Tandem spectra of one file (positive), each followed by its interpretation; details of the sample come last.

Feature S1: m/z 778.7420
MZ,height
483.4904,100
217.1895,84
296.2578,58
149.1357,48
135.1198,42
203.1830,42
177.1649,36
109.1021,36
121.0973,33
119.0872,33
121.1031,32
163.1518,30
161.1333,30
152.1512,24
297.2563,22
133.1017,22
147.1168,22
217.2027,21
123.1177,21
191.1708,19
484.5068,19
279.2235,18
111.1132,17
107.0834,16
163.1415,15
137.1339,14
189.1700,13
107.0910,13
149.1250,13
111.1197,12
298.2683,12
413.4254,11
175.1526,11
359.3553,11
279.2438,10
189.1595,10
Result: Tentative composition C53H96NO2+. A better scan would help confirm this. Much of the strong signal is not assigned to this ion. Retention time: 9.1 min. Energy setting: 20.

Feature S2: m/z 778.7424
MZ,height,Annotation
483.4920,100,C35H63+
149.1321,58,C11H17+
203.1812,56,C15H23+
218.1874,49,
121.1027,48,
135.1147,46,
109.0982,45,
163.1477,41,C12H19+
484.4915,40,C34H62N+
217.1956,37,C16H25+
296.2654,37,
121.0944,31,
161.1332,23,C12H17+
111.1171,22,C8H15+
191.1810,20,C14H23+
107.0862,20,C8H11+
296.2503,20,
189.1626,19,C14H21+
231.2101,19,C17H27+
123.1176,13,C9H15+
177.1632,13,C13H21+
151.1505,12,
297.2514,10,
388.3854,10,
139.1494,9,C10H19+
110.1056,8,
147.1187,8,
137.1293,8,
119.0885,7,
119.0814,7,
125.1345,6,
182.1979,6,
147.1112,6,
373.3789,5,C27H49+
150.1332,5,
347.3693,5,C25H47+
Result: Tentative composition C53H96NO2+. A better scan would help confirm this. Estimated probability 0.73. Retention time: 9.1 min. Energy setting: 20.

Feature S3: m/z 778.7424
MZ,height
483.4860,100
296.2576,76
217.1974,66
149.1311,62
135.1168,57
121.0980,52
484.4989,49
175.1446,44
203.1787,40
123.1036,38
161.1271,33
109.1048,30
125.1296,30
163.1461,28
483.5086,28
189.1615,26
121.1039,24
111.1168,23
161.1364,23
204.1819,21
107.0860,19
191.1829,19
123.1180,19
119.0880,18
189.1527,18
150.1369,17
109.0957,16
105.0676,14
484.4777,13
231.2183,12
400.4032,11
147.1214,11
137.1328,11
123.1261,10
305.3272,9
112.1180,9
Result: Tentative composition C53H96NO2+. A better scan would help confirm this. Much of the strong signal is not assigned to this ion. Retention time: 9.1 min. Energy setting: 20.

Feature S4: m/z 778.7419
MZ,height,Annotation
149.1327,100,C11H17+
121.0995,83,
483.4952,73,C35H63+
296.2572,62,C18H34NO2+
203.1800,52,C15H23+
217.1899,45,
217.2009,41,
111.1217,35,
161.1319,34,C12H17+
189.1604,32,
107.0852,31,C8H11+
109.1019,29,C8H13+
147.1163,28,C11H15+
105.0705,26,C8H9+
218.1985,26,
123.1138,24,
109.0956,23,
125.1244,23,
163.1468,20,C12H19+
484.4802,20,
137.1347,19,
291.2895,18,
135.1112,17,
177.1665,15,
333.3506,15,C24H45+
184.0756,13,C12H10NO+
231.2052,13,
401.4123,12,C29H53+
122.1072,12,
203.1652,11,
133.1034,11,
107.0931,10,
279.2382,10,
175.1521,10,
297.2455,10,
119.0867,9,C9H11+
Result: Tentative composition C53H96NO2+. A better scan would help confirm this. Estimated probability 0.73. Retention time: 9.1 min. Energy setting: 20.

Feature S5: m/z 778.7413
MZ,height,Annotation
217.1936,100,C16H25+
483.4979,78,C35H63+
296.2569,63,C18H34NO2+
149.1319,49,C11H17+
109.1010,47,C8H13+
484.4958,41,
123.1192,25,
203.1733,21,
161.1375,14,
135.1172,13,C10H15+
163.1511,12,
189.1559,12,
150.1359,11,
235.2390,11,
193.1920,10,
175.1450,9,
119.0816,9,
218.2070,9,
120.8318,8,
177.1690,8,
263.2259,8,
189.1688,8,
121.1017,7,
347.3643,7,C25H47+
111.1146,7,
177.1593,7,
297.2651,7,
231.2112,6,C17H27+
184.0880,6,
218.1887,6,C15H24N+
107.0813,6,
192.1912,5,
122.1041,5,
191.1763,5,
317.3210,5,C23H41+
107.0880,5,
Result: Tentative composition C53H96NO2+. A better scan would help confirm this. Estimated probability 0.73. Retention time: 9.1 min. Energy setting: 20.

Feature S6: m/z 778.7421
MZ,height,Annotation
217.1929,100,C16H25+
149.1330,98,C11H17+
483.4818,78,
121.0998,78,
296.2510,77,
483.5054,60,
135.1159,53,C10H15+
109.1016,52,C8H13+
203.1833,52,
189.1710,46,
484.5000,38,
218.1993,37,
161.1313,36,C12H17+
111.1194,32,
483.4546,31,C34H59O+
119.0885,31,
177.1544,30,
297.2590,30,C22H33+
107.0900,29,
191.1837,29,
133.1038,28,
163.1545,26,
123.1167,26,C9H15+
231.2153,23,
147.1159,22,C11H15+
175.1458,22,
251.8727,21,
189.1593,19,
333.3421,19,
485.5004,19,
163.1471,17,C12H19+
137.1329,16,C10H17+
162.1394,15,
120.0868,15,
122.1039,14,
125.1336,14,C9H17+
Result: Tentative composition C53H96NO2+. A better scan would help confirm this. Estimated probability 0.73. Retention time: 9.1 min. Energy setting: 20.

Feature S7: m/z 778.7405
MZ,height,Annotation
217.1936,100,C16H25+
483.5015,97,
296.2602,49,C18H34NO2+
109.1020,47,C8H13+
121.1018,44,
203.1816,43,C15H23+
484.4880,35,C34H62N+
483.4735,32,
149.1335,30,C11H17+
232.7940,27,
119.0881,25,
123.1147,21,
147.1192,19,
189.1662,19,
161.1365,17,
163.1442,17,
107.0860,17,C8H11+
111.1181,16,C8H15+
204.1793,16,
135.1194,15,
218.1950,15,
133.1006,14,C10H13+
134.1018,14,
348.3700,13,
111.1103,11,
137.1362,10,
191.1771,10,
150.1351,10,
245.2284,10,C18H29+
359.3463,9,
149.1235,9,
175.1550,8,
151.1488,8,C11H19+
135.1117,8,
231.2110,7,C17H27+
125.1330,7,C9H17+
Result: Tentative composition C53H96NO2+. A better scan would help confirm this. Estimated probability 0.73. Retention time: 9.1 min. Energy setting: 20.

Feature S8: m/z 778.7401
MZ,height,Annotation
483.4883,100,C35H63+
217.1944,68,C16H25+
149.1346,48,
296.2560,44,C18H34NO2+
121.1026,42,
109.1035,38,
203.1772,36,C15H23+
484.4947,31,
163.1496,23,C12H19+
111.1161,22,C8H15+
135.1129,21,
123.1154,21,C9H15+
296.2703,19,
107.0860,17,C8H11+
416.9423,15,
231.2100,13,C17H27+
119.0859,13,C9H11+
124.1290,12,
203.1846,12,
177.8815,11,
109.0975,11,
191.1783,11,C14H23+
425.4322,11,C28H57O2+
147.1184,10,C11H15+
161.1317,10,C12H17+
135.1255,10,
387.3988,10,C28H51+
150.1359,9,
189.1642,9,C14H21+
125.1342,8,C9H17+
137.1377,8,
175.1506,7,
177.1619,7,C13H21+
121.0920,7,
164.1543,7,
204.1857,6,
Result: Tentative composition C53H96NO2+. A better scan would help confirm this. Estimated probability 0.73. Retention time: 9.1 min. Energy setting: 20.

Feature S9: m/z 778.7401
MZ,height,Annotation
217.1948,100,C16H25+
483.4898,87,C35H63+
149.1338,80,C11H17+
296.2600,74,C18H34NO2+
123.1130,68,
203.1820,62,
320.3398,48,
121.0983,42,
484.4855,41,C34H62N+
109.1009,37,C8H13+
119.0860,31,C9H11+
161.1326,30,C12H17+
268.2872,28,
107.0859,25,C8H11+
135.1190,25,
191.1857,25,
163.1501,23,
483.5080,23,
259.2360,23,
231.2081,21,
133.1011,20,C10H13+
135.1107,20,
189.1630,18,C14H21+
111.1116,17,
111.1188,16,
163.1432,15,
190.1741,15,
220.2105,15,
319.3295,15,
175.1489,15,C13H19+
147.1118,14,
177.1615,13,
184.0788,13,
387.4158,12,
105.0696,12,C8H9+
125.1329,11,C9H17+
Result: Tentative composition C53H96NO2+. A better scan would help confirm this. Estimated probability 0.73. Retention time: 9.1 min. Energy setting: 20.

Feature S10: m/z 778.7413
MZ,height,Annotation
483.4961,100,C35H63+
217.1971,61,C16H25+
296.2606,60,C18H34NO2+
149.1323,59,C11H17+
484.5036,47,C31H66NO2+
109.1015,43,C8H13+
484.4799,35,
203.1799,34,C15H23+
121.0998,29,
189.1621,20,C14H21+
203.1715,17,
121.0897,17,
175.1416,16,
218.1978,16,
161.1327,15,C12H17+
137.1345,15,
135.1151,15,C10H15+
119.0918,14,
163.1494,14,C12H19+
297.2546,12,C22H33+
111.1161,11,C8H15+
387.4091,10,
109.0681,9,
179.1720,9,
147.1169,9,C11H15+
161.1250,9,
191.1859,9,
123.1182,8,C9H15+
139.1452,8,
231.2036,8,
107.0840,8,C8H11+
161.1421,8,
164.1490,7,
161.0546,7,
191.1735,7,
204.1846,7,
Result: Tentative composition C53H96NO2+. A better scan would help confirm this. Estimated probability 0.73. Retention time: 9.1 min. Energy setting: 20.

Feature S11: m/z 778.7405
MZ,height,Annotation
217.1930,100,C16H25+
161.1333,95,C12H17+
121.1009,90,
149.1327,84,C11H17+
296.2568,84,C18H34NO2+
163.1310,80,
483.4721,71,
109.1033,64,
189.1593,59,
483.5001,59,
147.1180,54,C11H15+
484.4992,50,
189.1679,45,
123.1185,45,C9H15+
135.1207,43,
107.0848,41,C8H11+
203.1793,40,C15H23+
111.1161,26,C8H15+
175.1457,26,
163.1464,23,C12H19+
109.0944,23,
176.1404,21,
177.1623,20,C13H21+
184.0690,19,
163.1580,17,
297.2695,17,
484.4714,17,
137.1355,17,
387.4035,16,
133.0980,15,
179.1907,15,
373.3878,15,
484.5208,14,
111.1231,14,
105.0686,13,C8H9+
191.1849,12,
Result: Tentative composition C53H96NO2+. A better scan would help confirm this. Estimated probability 0.73. Retention time: 9.1 min. Energy setting: 20.

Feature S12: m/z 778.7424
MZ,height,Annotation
483.4895,100,C35H63+
217.1945,75,C16H25+
203.1818,71,
121.1019,63,
296.2585,63,C18H34NO2+
161.1345,59,
149.1290,47,
135.1205,46,
109.0998,46,C8H13+
484.5022,43,
163.1480,36,C12H19+
149.1379,36,
147.1184,36,C11H15+
189.1687,35,
111.1165,31,C8H15+
119.0847,25,C9H11+
123.1149,21,
133.0998,20,C10H13+
484.4809,19,
164.1586,18,
218.1939,17,
189.1564,17,
231.2127,17,C17H27+
247.2518,16,
123.1228,16,
333.3431,15,
427.4339,15,C31H55+
108.0923,15,
191.1810,14,C14H23+
177.1692,12,
105.0702,11,C8H9+
500.5258,11,
125.1292,10,
204.1852,10,
120.0913,9,
387.3914,8,
Result: Tentative composition C53H96NO2+. A better scan would help confirm this. Estimated probability 0.73. Retention time: 9.1 min. Energy setting: 20.

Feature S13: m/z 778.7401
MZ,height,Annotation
149.1308,100,C11H17+
217.1936,91,C16H25+
121.1009,85,
296.2572,70,C18H34NO2+
483.5009,68,
123.1193,34,
109.0942,33,
483.4823,33,
203.1837,33,
109.1011,30,C8H13+
163.1540,28,
147.1200,25,
189.1636,24,C14H21+
484.4952,23,
135.1143,23,
107.0835,21,
161.1299,21,
125.1388,19,
137.1273,17,
190.1767,17,
111.1205,16,
218.2051,16,
177.1635,15,C13H21+
175.1489,15,C13H19+
119.0843,15,C9H11+
163.1430,14,
217.2132,14,
105.0707,14,C8H9+
203.1671,14,
184.0754,14,C12H10NO+
112.1198,12,
109.1084,11,
127.1493,11,C9H19+
427.4286,11,C31H55+
175.1405,10,
484.4727,10,
Result: Tentative composition C53H96NO2+. A better scan would help confirm this. Estimated probability 0.73. Retention time: 9.1 min. Energy setting: 20.

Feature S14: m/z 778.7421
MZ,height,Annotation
483.4892,100,C35H63+
217.1976,67,
296.2571,56,C18H34NO2+
121.1017,38,
203.1838,37,
484.4944,36,
149.1281,30,
163.1471,30,C12H19+
135.1165,30,C10H15+
189.1623,29,C14H21+
149.1364,27,
161.1333,26,C12H17+
109.0925,24,
175.1489,23,C13H19+
109.1011,20,C8H13+
107.0861,18,C8H11+
297.2675,17,
217.1845,17,
119.0837,15,C9H11+
191.1803,15,C14H23+
177.1649,15,C13H21+
123.1183,13,C9H15+
111.1164,13,C8H15+
150.1345,13,
134.1042,11,
150.1253,10,
125.1322,9,C9H17+
203.1696,9,
190.1643,8,
133.0993,7,
305.3291,7,
147.1192,7,
218.1992,7,
455.4843,7,C30H63O2+
218.2114,7,C12H28NO2+
124.1244,7,
Result: Tentative composition C53H96NO2+. A better scan would help confirm this. Estimated probability 0.73. Retention time: 9.1 min. Energy setting: 20.

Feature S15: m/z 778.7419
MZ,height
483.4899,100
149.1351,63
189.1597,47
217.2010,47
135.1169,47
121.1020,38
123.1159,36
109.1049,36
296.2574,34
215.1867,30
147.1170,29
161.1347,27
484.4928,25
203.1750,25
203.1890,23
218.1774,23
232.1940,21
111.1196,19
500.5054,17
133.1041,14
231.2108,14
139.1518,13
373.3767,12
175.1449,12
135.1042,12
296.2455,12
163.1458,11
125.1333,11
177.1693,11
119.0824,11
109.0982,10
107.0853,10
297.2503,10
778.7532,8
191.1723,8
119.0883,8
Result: Tentative composition C53H96NO2+. Much of the strong signal is not assigned to this ion. Retention time: 9.1 min. Energy setting: 20.

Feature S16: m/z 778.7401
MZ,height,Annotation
483.4882,100,C35H63+
149.1329,57,C11H17+
189.1626,51,C14H21+
217.1936,50,C16H25+
109.1014,47,C8H13+
161.1405,44,
296.2632,42,
121.1025,39,
484.4955,36,
483.5115,32,C32H67O2+
203.1857,28,
135.1172,28,C10H15+
189.1699,21,
163.1484,21,C12H19+
148.1211,18,
107.0853,18,C8H11+
296.2495,15,
175.1440,12,
111.1157,12,C8H15+
231.2139,11,
177.1702,10,
109.1106,10,
189.1377,9,
359.3566,9,
105.0733,9,
119.0893,9,
385.3749,9,
151.1476,8,C11H19+
123.1187,7,
387.3932,7,
147.1075,7,
440.4435,7,C28H58NO2+
147.0900,7,
427.4278,7,C31H55+
231.1888,7,
178.1656,6,
Result: Tentative composition C53H96NO2+. A better scan would help confirm this. Estimated probability 0.73. Retention time: 9.1 min. Energy setting: 20.

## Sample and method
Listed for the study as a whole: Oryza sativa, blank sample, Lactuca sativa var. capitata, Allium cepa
Instrument: Waters Xevo G2 Q-Tof
Run details: growth med: soil (promix and vermiculite); organism: Arachis hypogaea; tissue: leaf, stem
Data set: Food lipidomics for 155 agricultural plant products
